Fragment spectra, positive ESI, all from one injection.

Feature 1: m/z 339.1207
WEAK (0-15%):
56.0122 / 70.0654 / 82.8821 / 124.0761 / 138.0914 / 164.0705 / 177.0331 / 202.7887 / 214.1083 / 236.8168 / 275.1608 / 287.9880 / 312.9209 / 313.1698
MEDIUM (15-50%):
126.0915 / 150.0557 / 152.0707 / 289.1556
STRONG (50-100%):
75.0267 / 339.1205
Fragments with one fitting formula: 152.0707 C8H10NO2+, 138.0914 C8H12NO+, 126.0915 C7H12NO+, 124.0761 C7H10NO+, 70.0654 C4H8N+. No formula scored well. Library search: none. Retention time: 197 s.

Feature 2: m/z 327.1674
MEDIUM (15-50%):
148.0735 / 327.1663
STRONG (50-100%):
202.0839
Best ion formula, uncertain: C17H24N2NaO3+. Retention time: 197 s.
Peak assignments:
  148.0735 = C7H11NNaO+
  202.0839 = C10H13NNaO2+
  327.1663 = C17H24N2NaO3+ precursor

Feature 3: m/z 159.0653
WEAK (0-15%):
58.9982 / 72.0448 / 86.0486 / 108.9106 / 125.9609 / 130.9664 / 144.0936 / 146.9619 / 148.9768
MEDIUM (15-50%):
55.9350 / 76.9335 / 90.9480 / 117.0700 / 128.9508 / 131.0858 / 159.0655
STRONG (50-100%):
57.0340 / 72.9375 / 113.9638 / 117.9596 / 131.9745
Best ion formula, uncertain: C7H11O4+. This scan alone may not settle the call. Some main peaks are unassigned, so the spectrum may be mixed. Retention time: 198 s.

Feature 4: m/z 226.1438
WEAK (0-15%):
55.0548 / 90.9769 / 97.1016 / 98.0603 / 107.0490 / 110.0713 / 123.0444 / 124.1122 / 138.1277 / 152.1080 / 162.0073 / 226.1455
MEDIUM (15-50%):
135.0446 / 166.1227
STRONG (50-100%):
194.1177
C12H20NO3+; most likely C12H19NO3 as [M+H]+. No structure assigned. Retention time: 198 s.
Peak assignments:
  55.0548 = C4H7+
  97.1016 = C7H13+
  98.0603 = C5H8NO+
  107.0490 = C7H7O+
  123.0444 = C7H7O2+
  124.1122 = C8H14N+
  138.1277 = C9H16N+ (loss of C3H4O3)
  152.1080 = C9H14NO+ (loss of C3H6O2)
  166.1227 = C10H16NO+ (loss of C2H4O2)
  194.1177 = C11H16NO2+ (loss of CH4O)
  226.1455 = C12H20NO3+ precursor

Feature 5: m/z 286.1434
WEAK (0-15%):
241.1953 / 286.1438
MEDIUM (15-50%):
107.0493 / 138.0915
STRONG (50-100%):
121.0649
Likely 3-(4-hydroxyphenyl)-N-[2-(4-hydroxyphenyl)ethyl]propanamide, O=C(CCc1ccc(O)cc1)NCCc1ccc(O)cc1 (C17H19NO3, [M+H]+). Likely class: Phenols. Retention time: 198 s.
Chance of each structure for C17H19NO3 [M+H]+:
  3-(4-hydroxyphenyl)-N-[2-(4-hydroxyphenyl)ethyl]propanamide, O=C(CCc1ccc(O)cc1)NCCc1ccc(O)cc1: 72%
  none of these: 28%
Peak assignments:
  107.0493 = C7H7O+ hydroxybenzyl
  121.0649 = C8H9O+
  138.0915 = C8H12NO+
  286.1438 = C17H20NO3+ precursor

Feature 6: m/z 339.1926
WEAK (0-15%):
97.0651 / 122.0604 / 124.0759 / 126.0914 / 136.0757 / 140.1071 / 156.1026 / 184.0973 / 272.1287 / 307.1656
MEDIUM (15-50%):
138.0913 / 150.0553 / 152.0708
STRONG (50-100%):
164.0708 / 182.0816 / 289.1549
Ion formula C20H28NaO3+; adduct and structure open. This ion alone may not settle the call. Some main peaks are unassigned, so the spectrum may be mixed. Retention time: 198 s.

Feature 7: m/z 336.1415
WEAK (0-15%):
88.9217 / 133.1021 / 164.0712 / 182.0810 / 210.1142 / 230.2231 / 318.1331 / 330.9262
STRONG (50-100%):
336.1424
C15H23NNaO6+; most likely C15H23NO6 as [M+Na]+. No structure assigned. This scan alone may not settle the call. Retention time: 199 s.
Peak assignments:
  133.1021 = C10H13+
  164.0712 = C9H10NO2+
  182.0810 = C9H12NO3+
  318.1331 = C15H21NNaO5+ (loss of H2O)
  336.1424 = C15H23NNaO6+ precursor

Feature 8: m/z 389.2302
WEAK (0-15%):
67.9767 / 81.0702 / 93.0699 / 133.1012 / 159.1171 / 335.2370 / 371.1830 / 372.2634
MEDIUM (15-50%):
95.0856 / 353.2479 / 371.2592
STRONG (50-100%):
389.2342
Fragments with one fitting formula: 159.1171 C12H15+, 133.1012 C10H13+, 95.0856 C7H11+, 93.0699 C7H9+, 81.0702 C6H9+. No formula scored well. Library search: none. Retention time: 199 s.

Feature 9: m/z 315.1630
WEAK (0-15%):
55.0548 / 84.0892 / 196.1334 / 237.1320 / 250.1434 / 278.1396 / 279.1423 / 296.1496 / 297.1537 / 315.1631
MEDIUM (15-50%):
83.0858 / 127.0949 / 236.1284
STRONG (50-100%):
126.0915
Best ion formula, uncertain: C15H24NO6+. The selected precursor is its M+1 isotope peak. Retention time: 200 s.

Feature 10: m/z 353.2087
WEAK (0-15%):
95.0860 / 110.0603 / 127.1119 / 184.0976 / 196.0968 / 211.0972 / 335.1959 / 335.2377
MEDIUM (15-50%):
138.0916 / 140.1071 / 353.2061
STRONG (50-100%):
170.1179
Candidate ion formulas, none certain: C18H29N2O5+ 0.53. Under C18H29N2O5+: peaks explained: 335.1959 C18H27N2O4+, 211.0972 C11H15O4+, 196.0968 C10H14NO3+, 184.0976 C9H14NO3+, 170.1179 C9H16NO2+, 140.1071 C8H14NO+, 138.0916 C8H12NO+, 127.1119 C8H15O+, 110.0603 C6H8NO+, 95.0860 C7H11+. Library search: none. Retention time: 200 s.

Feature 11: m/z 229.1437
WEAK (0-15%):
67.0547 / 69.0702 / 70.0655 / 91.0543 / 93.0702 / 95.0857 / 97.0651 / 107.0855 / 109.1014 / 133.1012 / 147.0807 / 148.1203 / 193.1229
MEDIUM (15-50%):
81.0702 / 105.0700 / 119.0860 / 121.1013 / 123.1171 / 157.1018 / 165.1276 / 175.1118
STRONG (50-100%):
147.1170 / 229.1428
Precursor loses 3 H2O to 175.1118, CH2O2 + H2O to 165.1276. Fragments with one fitting formula: 165.1276 C11H17O+, 123.1171 C9H15+, 121.1013 C9H13+, 109.1014 C8H13+, 97.0651 C6H9O+, 95.0857 C7H11+, 93.0702 C7H9+, 81.0702 C6H9+, 70.0655 C4H8N+, 69.0702 C5H9+, 67.0547 C5H7+. No formula scored well. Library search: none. Retention time: 201 s.

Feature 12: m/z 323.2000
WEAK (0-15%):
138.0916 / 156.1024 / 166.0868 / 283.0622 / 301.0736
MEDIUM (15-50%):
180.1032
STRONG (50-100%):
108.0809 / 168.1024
Fragments with one fitting formula: 108.0809 C7H10N+. No formula scored well. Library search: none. Retention time: 201 s.

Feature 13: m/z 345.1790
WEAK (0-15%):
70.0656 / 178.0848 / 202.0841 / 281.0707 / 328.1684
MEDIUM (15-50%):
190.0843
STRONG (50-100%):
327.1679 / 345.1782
Precursor loses H2O to 327.1679. Fragments with one fitting formula: 70.0656 C4H8N+. No formula scored well. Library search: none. Retention time: 202 s.

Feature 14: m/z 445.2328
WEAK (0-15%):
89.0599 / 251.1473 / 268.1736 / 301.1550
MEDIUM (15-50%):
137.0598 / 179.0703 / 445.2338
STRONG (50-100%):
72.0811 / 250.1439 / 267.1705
[M+H]+ of C24H32N2O6; best candidate, uncertain: JBIR-94, COc1cc(CCC(=O)NCCCCNC(=O)CCc2ccc(O)c(OC)c2)ccc1O. Retention time: 202 s.
Chance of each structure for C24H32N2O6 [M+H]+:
  JBIR-94, COc1cc(CCC(=O)NCCCCNC(=O)CCc2ccc(O)c(OC)c2)ccc1O: 70%
  none of these: 30%
Peak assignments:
  72.0811 = C4H10N+
  137.0598 = C8H9O2+
  179.0703 = C10H11O3+
  250.1439 = C14H20NO3+
  267.1705 = C14H23N2O3+
  301.1550 = C17H21N2O3+
  445.2338 = C24H33N2O6+ precursor

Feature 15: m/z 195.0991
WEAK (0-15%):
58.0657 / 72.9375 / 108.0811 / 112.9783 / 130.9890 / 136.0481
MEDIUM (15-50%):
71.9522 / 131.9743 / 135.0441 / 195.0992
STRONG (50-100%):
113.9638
Fragments with one fitting formula: 58.0657 C3H8N+. No formula scored well. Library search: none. Retention time: 202 s.

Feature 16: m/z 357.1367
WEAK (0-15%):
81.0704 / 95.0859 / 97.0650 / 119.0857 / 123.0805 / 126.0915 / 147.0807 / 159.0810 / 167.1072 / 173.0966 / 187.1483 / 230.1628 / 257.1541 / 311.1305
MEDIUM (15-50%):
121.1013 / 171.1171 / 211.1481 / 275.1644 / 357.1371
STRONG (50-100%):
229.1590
C17H25O6S+; most likely C17H24O6S as [M+H]+. No structure assigned. Retention time: 204 s.
Peak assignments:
  81.0704 = C6H9+
  95.0859 = C7H11+
  97.0650 = C6H9O+
  119.0857 = C9H11+
  121.1013 = C9H13+
  123.0805 = C8H11O+
  147.0807 = C10H11O+
  159.0810 = C11H11O+
  167.1072 = C10H15O2+
  171.1171 = C13H15+
  173.0966 = C12H13O+
  187.1483 = C14H19+
  211.1481 = C16H19+
  229.1590 = C16H21O+
  257.1541 = C17H21O2+ (loss of H4O4S)
  275.1644 = C17H23O3+ (loss of H2O3S)
  311.1305 = C16H23O4S+ (loss of CH2O2)
  357.1371 = C17H25O6S+ precursor

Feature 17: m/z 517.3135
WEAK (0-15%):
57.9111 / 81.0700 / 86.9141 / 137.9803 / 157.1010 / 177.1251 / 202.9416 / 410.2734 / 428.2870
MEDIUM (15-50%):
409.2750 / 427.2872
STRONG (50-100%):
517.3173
Best ion formula, uncertain: C28H46NaO7+. This scan alone may not settle the call. Retention time: 204 s.

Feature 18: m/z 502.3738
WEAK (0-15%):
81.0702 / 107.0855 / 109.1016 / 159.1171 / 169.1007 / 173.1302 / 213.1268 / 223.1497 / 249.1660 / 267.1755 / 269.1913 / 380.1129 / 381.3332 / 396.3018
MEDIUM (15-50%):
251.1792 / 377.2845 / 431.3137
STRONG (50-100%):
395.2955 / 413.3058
C27H52NO7+; most likely C27H48O7 as [M+NH4]+. No structure assigned. Some main peaks are unassigned, so the spectrum may be mixed. Retention time: 204 s.

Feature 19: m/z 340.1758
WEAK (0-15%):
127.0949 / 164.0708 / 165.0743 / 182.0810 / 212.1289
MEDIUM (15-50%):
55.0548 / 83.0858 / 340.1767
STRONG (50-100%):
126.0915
Best ion formula, uncertain: C17H26NO6+. This scan alone may not settle the call. Retention time: 207 s.
Peak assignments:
  55.0548 = C4H7+
  83.0858 = C6H11+
  126.0915 = C7H12NO+
  164.0708 = C9H10NO2+
  182.0810 = C9H12NO3+
  212.1289 = C11H18NO3+
  340.1767 = C17H26NO6+ precursor

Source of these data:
Organism: Rattus norvegicus
Acquired on: Q Exactive
Study design: Fecal metabolomics of rats on a control or prebiotic diet, housed under normal light-dark cycles (NLD) or chronic disruption of rhythms (CDR), with sleep disruption (SD) or home cage (HC) conditions. The study asks how diet and circadian disruption change the gut metabolome.
Preparation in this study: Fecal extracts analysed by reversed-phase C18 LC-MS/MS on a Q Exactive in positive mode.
Setting: chronic disruption of rhythms
Material: feces
Treatment: control diet
Title: ONR Primary - Rat - fecal
Accession: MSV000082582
